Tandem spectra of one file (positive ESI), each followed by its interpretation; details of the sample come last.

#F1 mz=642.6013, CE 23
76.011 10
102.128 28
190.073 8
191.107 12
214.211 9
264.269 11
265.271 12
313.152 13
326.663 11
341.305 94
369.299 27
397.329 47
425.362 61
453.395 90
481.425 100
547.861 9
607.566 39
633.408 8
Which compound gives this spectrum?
The ion is C39H80NO5+. Much of the strong signal is not assigned to this ion. The spectrum may be mixed. Retention 561 s.

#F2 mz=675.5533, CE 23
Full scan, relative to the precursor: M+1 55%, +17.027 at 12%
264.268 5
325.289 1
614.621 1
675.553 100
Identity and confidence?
Best ion formula, uncertain: C40H76NaO6+. Another ion of the same compound would help confirm this. Retention 562 s.

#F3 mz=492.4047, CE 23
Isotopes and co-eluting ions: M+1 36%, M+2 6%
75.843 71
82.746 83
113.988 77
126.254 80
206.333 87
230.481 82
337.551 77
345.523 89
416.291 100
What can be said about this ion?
Best ion formula, uncertain: C30H54NO4+. This scan alone may not settle the call. Much of the strong signal is not assigned to this ion. Retention 562 s.

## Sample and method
Organism: Homo sapiens
Mass spectrometer: Thermo Orbitrap Exploris 240
Study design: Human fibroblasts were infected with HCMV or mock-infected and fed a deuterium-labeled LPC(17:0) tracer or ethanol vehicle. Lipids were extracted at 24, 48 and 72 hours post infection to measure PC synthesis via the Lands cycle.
Material: cultured fibroblast cells
Time: 72 hours post infection
Strain: HFF-hTERT fibroblasts
Treatment: HCMV infection (TB40/E-GFP)
Sample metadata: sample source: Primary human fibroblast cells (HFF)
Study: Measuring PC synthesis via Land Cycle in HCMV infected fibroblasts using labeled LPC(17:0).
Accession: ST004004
